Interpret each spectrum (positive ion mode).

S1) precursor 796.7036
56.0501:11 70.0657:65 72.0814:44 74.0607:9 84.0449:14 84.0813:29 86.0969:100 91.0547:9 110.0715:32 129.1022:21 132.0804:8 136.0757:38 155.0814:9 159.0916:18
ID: Fragments with one fitting formula: 110.0715 C5H8N3+, 91.0547 C7H7+, 86.0969 C5H12N+, 84.0813 C5H10N+, 84.0449 C4H6NO+. Commonly read as 110.0715 (histidine immonium), 86.0969 (leucine or isoleucine immonium), 84.0813 (lysine or pipecolate immonium), though other structures fit. Retention 11.6 min.

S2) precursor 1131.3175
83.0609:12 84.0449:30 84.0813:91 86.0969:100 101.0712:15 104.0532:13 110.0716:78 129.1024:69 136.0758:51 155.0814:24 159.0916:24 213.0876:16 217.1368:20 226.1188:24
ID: Fragments with one fitting formula: 110.0716 C5H8N3+, 101.0712 C4H9N2O+, 86.0969 C5H12N+, 84.0813 C5H10N+, 84.0449 C4H6NO+, 83.0609 C4H7N2+. Commonly read as 110.0716 (histidine immonium), 86.0969 (leucine or isoleucine immonium), 84.0813 (lysine or pipecolate immonium), though other structures fit. Retention 11.5 min.

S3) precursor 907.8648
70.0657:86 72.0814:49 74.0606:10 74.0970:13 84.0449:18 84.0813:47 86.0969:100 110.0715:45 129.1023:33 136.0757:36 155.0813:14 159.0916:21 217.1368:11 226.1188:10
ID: Fragments with one fitting formula: 110.0715 C5H8N3+, 86.0969 C5H12N+, 84.0813 C5H10N+, 84.0449 C4H6NO+, 74.0606 C3H8NO+, 72.0814 C4H10N+. Commonly read as 110.0715 (histidine immonium), 86.0969 (leucine or isoleucine immonium), 84.0813 (lysine or pipecolate immonium), though other structures fit. Retention 10.7 min.

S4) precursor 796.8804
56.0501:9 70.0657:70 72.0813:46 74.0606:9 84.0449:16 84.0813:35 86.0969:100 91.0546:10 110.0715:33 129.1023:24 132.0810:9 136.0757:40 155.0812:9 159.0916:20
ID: Fragments with one fitting formula: 110.0715 C5H8N3+, 91.0546 C7H7+, 86.0969 C5H12N+, 84.0813 C5H10N+, 84.0449 C4H6NO+, 72.0813 C4H10N+, 70.0657 C4H8N+. Commonly read as 110.0715 (histidine immonium), 86.0969 (leucine or isoleucine immonium), 84.0813 (lysine or pipecolate immonium), though other structures fit. Retention 11.5 min.

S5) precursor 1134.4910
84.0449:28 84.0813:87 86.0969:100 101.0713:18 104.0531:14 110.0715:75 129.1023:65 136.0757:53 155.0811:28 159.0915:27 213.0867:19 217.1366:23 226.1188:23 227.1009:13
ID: Fragments with one fitting formula: 110.0715 C5H8N3+, 101.0713 C4H9N2O+, 86.0969 C5H12N+, 84.0813 C5H10N+, 84.0449 C4H6NO+. Commonly read as 110.0715 (histidine immonium), 86.0969 (leucine or isoleucine immonium), 84.0813 (lysine or pipecolate immonium), though other structures fit. Retention 11.4 min.

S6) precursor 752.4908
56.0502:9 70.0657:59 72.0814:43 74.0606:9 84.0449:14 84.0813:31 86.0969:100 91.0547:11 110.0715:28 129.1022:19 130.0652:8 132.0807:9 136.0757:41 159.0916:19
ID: Candidate ion formulas, none certain: C36H70N3O13+ (85% of fragment height). Fragments with one fitting formula: 110.0715 C5H8N3+, 91.0547 C7H7+, 86.0969 C5H12N+, 84.0813 C5H10N+, 84.0449 C4H6NO+, 74.0606 C3H8NO+, 72.0814 C4H10N+, 70.0657 C4H8N+. Commonly read as 110.0715 (histidine immonium), 86.0969 (leucine or isoleucine immonium), 84.0813 (lysine or pipecolate immonium), though other structures fit. Retention 10.8 min.

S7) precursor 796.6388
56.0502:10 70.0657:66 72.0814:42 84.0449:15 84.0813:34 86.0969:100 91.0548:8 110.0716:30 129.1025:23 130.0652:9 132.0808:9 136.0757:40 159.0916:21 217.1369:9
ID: Fragments with one fitting formula: 110.0716 C5H8N3+, 91.0548 C7H7+, 86.0969 C5H12N+, 84.0813 C5H10N+, 84.0449 C4H6NO+, 72.0814 C4H10N+. Commonly read as 110.0716 (histidine immonium), 86.0969 (leucine or isoleucine immonium), 84.0813 (lysine or pipecolate immonium), though other structures fit. Retention 11.6 min.

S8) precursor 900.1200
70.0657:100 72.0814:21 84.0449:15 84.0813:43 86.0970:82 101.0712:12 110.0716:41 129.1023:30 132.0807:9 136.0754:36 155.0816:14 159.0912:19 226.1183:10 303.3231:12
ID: Fragments with one fitting formula: 110.0716 C5H8N3+, 101.0712 C4H9N2O+, 86.0970 C5H12N+, 84.0813 C5H10N+, 84.0449 C4H6NO+, 72.0814 C4H10N+. Commonly read as 110.0716 (histidine immonium), 86.0970 (leucine or isoleucine immonium), 84.0813 (lysine or pipecolate immonium), though other structures fit. Retention 10.9 min.

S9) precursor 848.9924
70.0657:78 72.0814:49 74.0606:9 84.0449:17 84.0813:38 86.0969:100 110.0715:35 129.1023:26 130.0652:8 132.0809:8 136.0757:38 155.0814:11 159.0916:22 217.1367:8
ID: Fragments with one fitting formula: 110.0715 C5H8N3+, 86.0969 C5H12N+, 84.0813 C5H10N+, 84.0449 C4H6NO+, 74.0606 C3H8NO+. Commonly read as 110.0715 (histidine immonium), 86.0969 (leucine or isoleucine immonium), 84.0813 (lysine or pipecolate immonium), though other structures fit. Retention 10.8 min.

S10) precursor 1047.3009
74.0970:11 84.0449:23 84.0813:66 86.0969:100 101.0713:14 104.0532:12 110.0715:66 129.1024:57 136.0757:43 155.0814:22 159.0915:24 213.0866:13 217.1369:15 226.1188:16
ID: Fragments with one fitting formula: 110.0715 C5H8N3+, 101.0713 C4H9N2O+, 86.0969 C5H12N+, 84.0813 C5H10N+, 84.0449 C4H6NO+. Commonly read as 110.0715 (histidine immonium), 86.0969 (leucine or isoleucine immonium), 84.0813 (lysine or pipecolate immonium), though other structures fit. Retention 11.5 min.

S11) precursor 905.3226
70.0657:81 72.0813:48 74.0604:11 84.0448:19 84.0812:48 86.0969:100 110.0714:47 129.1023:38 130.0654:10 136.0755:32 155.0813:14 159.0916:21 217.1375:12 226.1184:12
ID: Fragments with one fitting formula: 110.0714 C5H8N3+, 86.0969 C5H12N+, 84.0812 C5H10N+, 84.0448 C4H6NO+, 74.0604 C3H8NO+, 72.0813 C4H10N+, 70.0657 C4H8N+. Commonly read as 110.0714 (histidine immonium), 86.0969 (leucine or isoleucine immonium), 84.0812 (lysine or pipecolate immonium), though other structures fit. Retention 11.6 min.

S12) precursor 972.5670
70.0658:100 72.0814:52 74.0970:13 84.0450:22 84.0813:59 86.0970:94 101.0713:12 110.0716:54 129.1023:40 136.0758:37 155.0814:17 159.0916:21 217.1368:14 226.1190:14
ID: Fragments with one fitting formula: 110.0716 C5H8N3+, 101.0713 C4H9N2O+, 86.0970 C5H12N+, 84.0813 C5H10N+, 84.0450 C4H6NO+. Commonly read as 110.0716 (histidine immonium), 86.0970 (leucine or isoleucine immonium), 84.0813 (lysine or pipecolate immonium), though other structures fit. Retention 11.3 min.

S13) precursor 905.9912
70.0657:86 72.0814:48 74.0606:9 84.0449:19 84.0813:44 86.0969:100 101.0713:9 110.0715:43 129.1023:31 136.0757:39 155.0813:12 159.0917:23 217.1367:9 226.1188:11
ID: Fragments with one fitting formula: 110.0715 C5H8N3+, 101.0713 C4H9N2O+, 86.0969 C5H12N+, 84.0813 C5H10N+, 84.0449 C4H6NO+, 74.0606 C3H8NO+. Commonly read as 110.0715 (histidine immonium), 86.0969 (leucine or isoleucine immonium), 84.0813 (lysine or pipecolate immonium), though other structures fit. Retention 11.1 min.

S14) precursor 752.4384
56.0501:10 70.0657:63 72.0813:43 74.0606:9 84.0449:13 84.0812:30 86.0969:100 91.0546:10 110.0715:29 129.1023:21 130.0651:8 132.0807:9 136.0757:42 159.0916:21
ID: Fragments with one fitting formula: 110.0715 C5H8N3+, 91.0546 C7H7+, 86.0969 C5H12N+, 84.0812 C5H10N+, 84.0449 C4H6NO+, 74.0606 C3H8NO+, 72.0813 C4H10N+, 70.0657 C4H8N+. Commonly read as 110.0715 (histidine immonium), 86.0969 (leucine or isoleucine immonium), 84.0812 (lysine or pipecolate immonium), though other structures fit. Retention 10.7 min.

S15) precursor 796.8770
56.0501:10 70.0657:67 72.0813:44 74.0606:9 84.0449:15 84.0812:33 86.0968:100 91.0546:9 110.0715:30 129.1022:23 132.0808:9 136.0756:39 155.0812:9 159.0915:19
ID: Fragments with one fitting formula: 110.0715 C5H8N3+, 91.0546 C7H7+, 86.0968 C5H12N+, 84.0812 C5H10N+, 84.0449 C4H6NO+, 74.0606 C3H8NO+, 72.0813 C4H10N+, 70.0657 C4H8N+. Commonly read as 110.0715 (histidine immonium), 86.0968 (leucine or isoleucine immonium), 84.0812 (lysine or pipecolate immonium), though other structures fit. Retention 10.6 min.

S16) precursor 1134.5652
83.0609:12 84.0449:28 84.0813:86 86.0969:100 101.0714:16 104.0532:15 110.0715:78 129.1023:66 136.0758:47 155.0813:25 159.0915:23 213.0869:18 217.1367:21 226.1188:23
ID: Fragments with one fitting formula: 110.0715 C5H8N3+, 101.0714 C4H9N2O+, 86.0969 C5H12N+, 84.0813 C5H10N+, 84.0449 C4H6NO+, 83.0609 C4H7N2+. Commonly read as 110.0715 (histidine immonium), 86.0969 (leucine or isoleucine immonium), 84.0813 (lysine or pipecolate immonium), though other structures fit. Retention 10.5 min.

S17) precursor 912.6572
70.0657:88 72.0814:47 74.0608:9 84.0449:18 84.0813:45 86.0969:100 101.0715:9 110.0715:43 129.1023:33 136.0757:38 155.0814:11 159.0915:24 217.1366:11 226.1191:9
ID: Fragments with one fitting formula: 110.0715 C5H8N3+, 101.0715 C4H9N2O+, 86.0969 C5H12N+, 84.0813 C5H10N+, 84.0449 C4H6NO+, 72.0814 C4H10N+. Commonly read as 110.0715 (histidine immonium), 86.0969 (leucine or isoleucine immonium), 84.0813 (lysine or pipecolate immonium), though other structures fit. Retention 10.6 min.

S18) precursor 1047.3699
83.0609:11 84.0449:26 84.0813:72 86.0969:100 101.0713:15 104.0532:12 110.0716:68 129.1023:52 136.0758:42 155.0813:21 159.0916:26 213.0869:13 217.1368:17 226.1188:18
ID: Fragments with one fitting formula: 110.0716 C5H8N3+, 101.0713 C4H9N2O+, 86.0969 C5H12N+, 84.0813 C5H10N+, 84.0449 C4H6NO+, 83.0609 C4H7N2+. Commonly read as 110.0716 (histidine immonium), 86.0969 (leucine or isoleucine immonium), 84.0813 (lysine or pipecolate immonium), though other structures fit. Retention 11.2 min.

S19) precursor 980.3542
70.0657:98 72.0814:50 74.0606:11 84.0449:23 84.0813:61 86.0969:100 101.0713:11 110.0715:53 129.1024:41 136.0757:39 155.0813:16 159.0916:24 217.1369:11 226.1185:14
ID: Fragments with one fitting formula: 110.0715 C5H8N3+, 101.0713 C4H9N2O+, 86.0969 C5H12N+, 84.0813 C5H10N+, 84.0449 C4H6NO+, 74.0606 C3H8NO+. Commonly read as 110.0715 (histidine immonium), 86.0969 (leucine or isoleucine immonium), 84.0813 (lysine or pipecolate immonium), though other structures fit. Retention 10.9 min.

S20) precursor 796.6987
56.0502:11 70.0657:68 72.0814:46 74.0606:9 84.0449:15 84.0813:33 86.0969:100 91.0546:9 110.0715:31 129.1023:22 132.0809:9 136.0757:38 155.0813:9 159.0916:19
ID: Fragments with one fitting formula: 110.0715 C5H8N3+, 91.0546 C7H7+, 86.0969 C5H12N+, 84.0813 C5H10N+, 84.0449 C4H6NO+, 74.0606 C3H8NO+, 72.0814 C4H10N+. Commonly read as 110.0715 (histidine immonium), 86.0969 (leucine or isoleucine immonium), 84.0813 (lysine or pipecolate immonium), though other structures fit. Retention 10.7 min.

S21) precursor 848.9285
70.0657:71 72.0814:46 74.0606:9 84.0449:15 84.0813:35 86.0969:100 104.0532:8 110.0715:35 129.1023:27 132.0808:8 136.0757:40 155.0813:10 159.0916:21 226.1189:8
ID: Fragments with one fitting formula: 110.0715 C5H8N3+, 86.0969 C5H12N+, 84.0813 C5H10N+, 84.0449 C4H6NO+, 74.0606 C3H8NO+, 72.0814 C4H10N+. Commonly read as 110.0715 (histidine immonium), 86.0969 (leucine or isoleucine immonium), 84.0813 (lysine or pipecolate immonium), though other structures fit. Retention 11.3 min.

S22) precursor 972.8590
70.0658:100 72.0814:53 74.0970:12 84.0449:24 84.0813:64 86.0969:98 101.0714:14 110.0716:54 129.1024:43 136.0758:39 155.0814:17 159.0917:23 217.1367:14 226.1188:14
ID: Fragments with one fitting formula: 110.0716 C5H8N3+, 101.0714 C4H9N2O+, 86.0969 C5H12N+, 84.0813 C5H10N+, 84.0449 C4H6NO+. Commonly read as 110.0716 (histidine immonium), 86.0969 (leucine or isoleucine immonium), 84.0813 (lysine or pipecolate immonium), though other structures fit. Retention 11.4 min.

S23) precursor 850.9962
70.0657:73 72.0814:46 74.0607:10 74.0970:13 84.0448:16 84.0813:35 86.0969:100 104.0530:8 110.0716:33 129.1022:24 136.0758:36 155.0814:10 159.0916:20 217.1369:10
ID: Fragments with one fitting formula: 110.0716 C5H8N3+, 86.0969 C5H12N+, 84.0813 C5H10N+, 84.0448 C4H6NO+, 74.0970 C4H12N+. Commonly read as 110.0716 (histidine immonium), 86.0969 (leucine or isoleucine immonium), 84.0813 (lysine or pipecolate immonium), though other structures fit. Retention 11.5 min.

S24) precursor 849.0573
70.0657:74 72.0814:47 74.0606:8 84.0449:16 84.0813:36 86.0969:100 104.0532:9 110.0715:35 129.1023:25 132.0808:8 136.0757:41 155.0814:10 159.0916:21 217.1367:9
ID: Fragments with one fitting formula: 110.0715 C5H8N3+, 86.0969 C5H12N+, 84.0813 C5H10N+, 84.0449 C4H6NO+, 72.0814 C4H10N+. Commonly read as 110.0715 (histidine immonium), 86.0969 (leucine or isoleucine immonium), 84.0813 (lysine or pipecolate immonium), though other structures fit. Retention 11.3 min.

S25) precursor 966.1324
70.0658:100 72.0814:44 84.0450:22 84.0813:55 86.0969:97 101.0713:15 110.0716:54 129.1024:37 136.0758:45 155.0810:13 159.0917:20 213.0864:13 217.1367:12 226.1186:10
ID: Fragments with one fitting formula: 110.0716 C5H8N3+, 101.0713 C4H9N2O+, 86.0969 C5H12N+, 84.0813 C5H10N+. Commonly read as 110.0716 (histidine immonium), 86.0969 (leucine or isoleucine immonium), 84.0813 (lysine or pipecolate immonium), though other structures fit. Retention 11.1 min.

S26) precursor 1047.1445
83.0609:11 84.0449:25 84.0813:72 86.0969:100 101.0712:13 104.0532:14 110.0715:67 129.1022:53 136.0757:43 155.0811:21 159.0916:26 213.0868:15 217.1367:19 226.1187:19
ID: Fragments with one fitting formula: 110.0715 C5H8N3+, 101.0712 C4H9N2O+, 86.0969 C5H12N+, 84.0813 C5H10N+, 84.0449 C4H6NO+, 83.0609 C4H7N2+. Commonly read as 110.0715 (histidine immonium), 86.0969 (leucine or isoleucine immonium), 84.0813 (lysine or pipecolate immonium), though other structures fit. Retention 10.6 min.

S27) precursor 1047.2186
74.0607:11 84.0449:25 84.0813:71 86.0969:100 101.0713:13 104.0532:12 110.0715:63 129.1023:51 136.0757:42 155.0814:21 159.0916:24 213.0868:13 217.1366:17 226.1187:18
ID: Fragments with one fitting formula: 110.0715 C5H8N3+, 101.0713 C4H9N2O+, 86.0969 C5H12N+, 84.0813 C5H10N+, 84.0449 C4H6NO+. Commonly read as 110.0715 (histidine immonium), 86.0969 (leucine or isoleucine immonium), 84.0813 (lysine or pipecolate immonium), though other structures fit. Retention 10.8 min.

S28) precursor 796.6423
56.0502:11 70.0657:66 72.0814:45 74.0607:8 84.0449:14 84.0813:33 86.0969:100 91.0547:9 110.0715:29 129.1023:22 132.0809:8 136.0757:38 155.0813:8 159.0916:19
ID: Fragments with one fitting formula: 110.0715 C5H8N3+, 91.0547 C7H7+, 86.0969 C5H12N+, 84.0813 C5H10N+, 84.0449 C4H6NO+. Commonly read as 110.0715 (histidine immonium), 86.0969 (leucine or isoleucine immonium), 84.0813 (lysine or pipecolate immonium), though other structures fit. Retention 10.7 min.

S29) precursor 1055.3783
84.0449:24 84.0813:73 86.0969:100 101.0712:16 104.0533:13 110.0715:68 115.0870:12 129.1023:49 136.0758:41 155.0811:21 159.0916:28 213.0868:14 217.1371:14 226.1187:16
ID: Fragments with one fitting formula: 115.0870 C5H11N2O+, 110.0715 C5H8N3+, 101.0712 C4H9N2O+, 86.0969 C5H12N+, 84.0813 C5H10N+, 84.0449 C4H6NO+. Commonly read as 110.0715 (histidine immonium), 86.0969 (leucine or isoleucine immonium), 84.0813 (lysine or pipecolate immonium), though other structures fit. Retention 11.4 min.

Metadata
Acquired on: Q Exactive HF
Preparation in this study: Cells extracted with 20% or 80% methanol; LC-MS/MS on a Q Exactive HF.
Study design: Native and non-targeted metabolomics of cell extracts from Synechococcus elongatus PCC 7942 and Escherichia coli, wild type versus a deletion of the cutA gene, extracted with 20% or 80% methanol. Media (BG11, LB) are included as controls.
Run type: pooled QC
Study: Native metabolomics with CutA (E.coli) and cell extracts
Tags: Native metabolomics, CutA
